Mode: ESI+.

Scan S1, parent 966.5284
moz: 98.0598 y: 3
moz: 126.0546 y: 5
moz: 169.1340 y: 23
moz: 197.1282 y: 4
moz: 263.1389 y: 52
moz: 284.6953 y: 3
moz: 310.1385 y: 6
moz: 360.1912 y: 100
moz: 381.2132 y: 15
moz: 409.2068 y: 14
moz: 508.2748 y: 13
Likely formula C48H71N9O12 ([M+H]+, ion C48H72N9O12+). tR 3.3 min.
Annotated peaks: 126.0546 = C6H8NO2+; 169.1340 = C9H17N2O+; 197.1282 = C10H17N2O2+; 263.1389 = C14H19N2O3+

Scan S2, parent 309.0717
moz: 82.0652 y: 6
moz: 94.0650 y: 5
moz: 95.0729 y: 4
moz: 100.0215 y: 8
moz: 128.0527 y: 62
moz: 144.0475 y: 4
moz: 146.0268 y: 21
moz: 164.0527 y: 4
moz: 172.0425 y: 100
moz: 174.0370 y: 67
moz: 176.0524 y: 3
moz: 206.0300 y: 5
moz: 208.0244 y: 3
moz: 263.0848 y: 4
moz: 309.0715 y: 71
Tentatively CN1C(C(=O)O)CSC1C1CSC(c2ccccc2)=N1 (C14H16N2O2S2, [M+H]+). tR 3.3 min.
Ranked candidates for C14H16N2O2S2 [M+H]+: CN1C(C(=O)O)CSC1C1CSC(c2ccccc2)=N1, p=60%; other, p=40%
Annotated peaks: 82.0652 = C5H8N+; 94.0650 = C6H8N+; 100.0215 = C4H6NS+; 128.0527 = C6H10NS+; 146.0268 = C5H8NO2S+; 172.0425 = C7H10NO2S+; 174.0370 = C10H8NS+; 206.0300 = C7H12NO2S2+; 309.0715 = C14H17N2O2S2+ precursor

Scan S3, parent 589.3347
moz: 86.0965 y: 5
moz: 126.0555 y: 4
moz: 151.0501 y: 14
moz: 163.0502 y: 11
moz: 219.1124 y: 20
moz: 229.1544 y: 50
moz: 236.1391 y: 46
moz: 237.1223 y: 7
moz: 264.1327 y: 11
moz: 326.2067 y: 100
Likely formula C29H44N6O7 ([M+H]+, ion C29H45N6O7+). tR 3.5 min.
Annotated peaks: 86.0965 = C5H12N+; 126.0555 = C6H8NO2+; 151.0501 = C7H7N2O2+; 163.0502 = C8H7N2O2+; 219.1124 = C12H15N2O2+; 229.1544 = C11H21N2O3+; 236.1391 = C12H18N3O2+; 237.1223 = C12H17N2O3+; 326.2067 = C16H28N3O4+

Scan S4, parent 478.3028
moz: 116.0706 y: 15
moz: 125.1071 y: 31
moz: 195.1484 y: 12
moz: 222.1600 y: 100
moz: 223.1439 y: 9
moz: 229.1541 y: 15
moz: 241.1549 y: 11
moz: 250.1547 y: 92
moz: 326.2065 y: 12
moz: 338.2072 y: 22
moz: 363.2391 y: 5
Likely formula C24H39N5O5 ([M+H]+, ion C24H40N5O5+). tR 3.4 min.
Annotated peaks: 116.0706 = C5H10NO2+; 125.1071 = C7H13N2+; 195.1484 = C11H19N2O+; 222.1600 = C12H20N3O+; 223.1439 = C12H19N2O2+; 229.1541 = C11H21N2O3+; 241.1549 = C12H21N2O3+; 250.1547 = C13H20N3O2+; 326.2065 = C16H28N3O4+; 338.2072 = C17H28N3O4+; 363.2391 = C19H31N4O3+

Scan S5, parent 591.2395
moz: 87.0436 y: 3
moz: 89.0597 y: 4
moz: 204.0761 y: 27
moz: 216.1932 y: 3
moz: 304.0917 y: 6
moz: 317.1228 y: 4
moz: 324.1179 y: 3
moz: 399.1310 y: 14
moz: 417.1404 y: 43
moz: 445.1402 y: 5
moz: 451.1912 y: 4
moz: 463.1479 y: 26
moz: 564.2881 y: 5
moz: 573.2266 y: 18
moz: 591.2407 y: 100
Precursor loses H2O to 573.2266. Small ions: 89.0597 C4H9O2+, 87.0436 C4H7O2+. tR 3.3 min.

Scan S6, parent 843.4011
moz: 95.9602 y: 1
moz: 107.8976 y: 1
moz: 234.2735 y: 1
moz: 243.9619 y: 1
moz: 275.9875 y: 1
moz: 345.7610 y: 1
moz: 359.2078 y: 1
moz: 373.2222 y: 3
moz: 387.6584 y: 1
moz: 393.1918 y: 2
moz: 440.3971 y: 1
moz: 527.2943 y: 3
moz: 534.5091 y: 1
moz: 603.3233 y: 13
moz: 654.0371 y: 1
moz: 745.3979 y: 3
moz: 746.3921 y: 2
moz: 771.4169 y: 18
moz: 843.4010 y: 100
Tentative composition C41H56N8NaO10+. tR 3.5 min.
Annotated peaks: 745.3979 = C37H54N8NaO7+; 746.3921 = C35H54N8O10+•; 843.4010 = C41H56N8NaO10+ precursor

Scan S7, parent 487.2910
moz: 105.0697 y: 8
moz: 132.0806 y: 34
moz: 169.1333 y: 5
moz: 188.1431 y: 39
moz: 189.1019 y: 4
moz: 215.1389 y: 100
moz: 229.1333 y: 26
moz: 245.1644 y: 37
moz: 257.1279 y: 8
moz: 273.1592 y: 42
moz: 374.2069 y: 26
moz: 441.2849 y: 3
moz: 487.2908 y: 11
Likely formula C26H38N4O5 ([M+H]+, ion C26H39N4O5+). tR 3.2 min.
Annotated peaks: 105.0697 = C8H9+; 132.0806 = C9H10N+; 169.1333 = C9H17N2O+; 188.1431 = C13H18N+; 215.1389 = C10H19N2O3+; 229.1333 = C14H17N2O+; 245.1644 = C15H21N2O+; 257.1279 = C15H17N2O2+; 273.1592 = C16H21N2O2+; 374.2069 = C20H28N3O4+; 487.2908 = C26H39N4O5+ precursor

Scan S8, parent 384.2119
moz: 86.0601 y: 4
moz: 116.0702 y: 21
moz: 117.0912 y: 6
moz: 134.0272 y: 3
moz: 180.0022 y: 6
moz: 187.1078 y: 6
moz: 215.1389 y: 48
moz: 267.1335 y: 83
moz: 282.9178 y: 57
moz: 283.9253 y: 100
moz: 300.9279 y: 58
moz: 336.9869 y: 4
Small ions: 117.0912 C6H13O2+, 116.0702 C5H10NO2+. tR 3.2 min.

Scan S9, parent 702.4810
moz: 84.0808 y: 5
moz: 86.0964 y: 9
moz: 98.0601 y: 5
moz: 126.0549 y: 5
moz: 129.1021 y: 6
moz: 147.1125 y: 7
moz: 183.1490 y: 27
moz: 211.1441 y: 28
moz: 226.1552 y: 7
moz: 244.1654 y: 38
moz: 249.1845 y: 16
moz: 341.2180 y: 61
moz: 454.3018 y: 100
Small ions: 147.1125 C6H15N2O2+, 129.1021 C6H13N2O+, 126.0549 C6H8NO2+, 98.0601 C5H8NO+, 86.0964 C5H12N+, 84.0808 C5H10N+. tR 3.3 min.

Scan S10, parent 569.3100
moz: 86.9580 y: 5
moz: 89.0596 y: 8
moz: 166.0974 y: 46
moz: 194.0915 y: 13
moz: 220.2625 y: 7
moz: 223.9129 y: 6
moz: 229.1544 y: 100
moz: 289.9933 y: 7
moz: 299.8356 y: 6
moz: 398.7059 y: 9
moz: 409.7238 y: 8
Tentative composition C29H41N6O6+. This scan alone may not settle the call. tR 3.2 min.
Annotated peaks: 166.0974 = C8H12N3O+; 194.0915 = C9H12N3O2+; 229.1544 = C11H21N2O3+

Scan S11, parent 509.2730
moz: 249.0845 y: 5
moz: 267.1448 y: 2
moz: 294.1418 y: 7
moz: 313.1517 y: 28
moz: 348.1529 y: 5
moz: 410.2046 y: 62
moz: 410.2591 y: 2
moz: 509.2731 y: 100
Likely formula C26H38N4O5 ([M+Na]+, ion C26H38N4NaO5+). This ion alone may not settle the call. tR 3.3 min.
Annotated peaks: 249.0845 = C10H14N2NaO4+; 294.1418 = C12H21N3NaO4+; 348.1529 = C15H23N3NaO5+; 410.2046 = C21H29N3NaO4+; 509.2731 = C26H38N4NaO5+ precursor

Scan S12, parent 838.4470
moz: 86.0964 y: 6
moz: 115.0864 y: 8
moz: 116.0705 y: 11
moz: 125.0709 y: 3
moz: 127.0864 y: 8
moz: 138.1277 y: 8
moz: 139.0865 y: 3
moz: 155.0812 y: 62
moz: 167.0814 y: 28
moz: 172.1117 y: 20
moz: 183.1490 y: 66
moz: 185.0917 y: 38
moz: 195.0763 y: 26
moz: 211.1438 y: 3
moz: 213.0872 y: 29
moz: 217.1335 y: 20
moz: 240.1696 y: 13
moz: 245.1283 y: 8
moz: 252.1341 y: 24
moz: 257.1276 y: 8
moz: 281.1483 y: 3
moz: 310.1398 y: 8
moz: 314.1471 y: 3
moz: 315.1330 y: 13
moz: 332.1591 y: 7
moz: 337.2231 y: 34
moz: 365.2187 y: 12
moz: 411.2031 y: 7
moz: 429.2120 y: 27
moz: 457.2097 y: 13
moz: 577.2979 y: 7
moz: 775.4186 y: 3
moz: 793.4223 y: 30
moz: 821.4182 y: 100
Precursor loses NH3 to 821.4182, CH3NO to 793.4223. Small ions: 172.1117 C12H14N+, 138.1277 C9H16N+, 116.0705 C5H10NO2+, 115.0864 C5H11N2O+, 86.0964 C5H12N+. tR 3.5 min.

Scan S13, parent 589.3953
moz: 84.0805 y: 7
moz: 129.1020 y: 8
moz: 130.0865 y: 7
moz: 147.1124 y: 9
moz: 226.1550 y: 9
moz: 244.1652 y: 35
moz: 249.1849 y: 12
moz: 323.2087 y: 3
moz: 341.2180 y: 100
Tentative formulas, best first: C32H53N4O6+, score 0.22. Small ions: 147.1124 C6H15N2O2+, 130.0865 C6H12NO2+, 84.0805 C5H10N+. tR 3.2 min.

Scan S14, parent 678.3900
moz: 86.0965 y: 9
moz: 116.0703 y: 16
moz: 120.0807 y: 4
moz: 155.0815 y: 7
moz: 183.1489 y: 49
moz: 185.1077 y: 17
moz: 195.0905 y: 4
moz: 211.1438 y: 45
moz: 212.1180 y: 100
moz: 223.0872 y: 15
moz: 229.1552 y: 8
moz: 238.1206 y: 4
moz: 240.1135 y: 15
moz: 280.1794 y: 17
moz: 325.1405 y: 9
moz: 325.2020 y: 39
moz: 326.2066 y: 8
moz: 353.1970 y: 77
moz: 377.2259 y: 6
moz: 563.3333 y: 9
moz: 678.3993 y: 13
Small ions: 155.0815 C7H11N2O2+, 116.0703 C5H10NO2+, 86.0965 C5H12N+. tR 3.3 min.

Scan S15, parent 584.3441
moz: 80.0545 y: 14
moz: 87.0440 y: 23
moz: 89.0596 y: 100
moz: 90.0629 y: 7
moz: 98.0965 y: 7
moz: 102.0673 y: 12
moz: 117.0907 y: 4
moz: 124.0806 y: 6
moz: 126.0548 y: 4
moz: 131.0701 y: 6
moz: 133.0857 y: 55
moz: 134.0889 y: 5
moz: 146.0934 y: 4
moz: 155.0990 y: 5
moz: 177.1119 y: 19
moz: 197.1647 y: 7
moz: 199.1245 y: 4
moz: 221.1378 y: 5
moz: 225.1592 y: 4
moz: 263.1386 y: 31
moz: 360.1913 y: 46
Tentative formulas, best first: C27H52N3NaO7P+, score 0.09. Small ions: 131.0701 C6H11O3+, 98.0965 C6H12N+, 89.0596 C4H9O2+, 87.0440 C4H7O2+. Possible markers: 89.0596 (polyethylene glycol unit). tR 3.5 min.

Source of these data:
Organism: Pseudomonas
Acquired on: Q Exactive
Preparation in this study: Crude Pseudomonas extract fractionated by SPE (20-100%) and numbered chromatographic fractions; LC-MS/MS on a Q Exactive.
Study: Fractions Pseudomonas
Keywords: Bioactivity guided fractionation
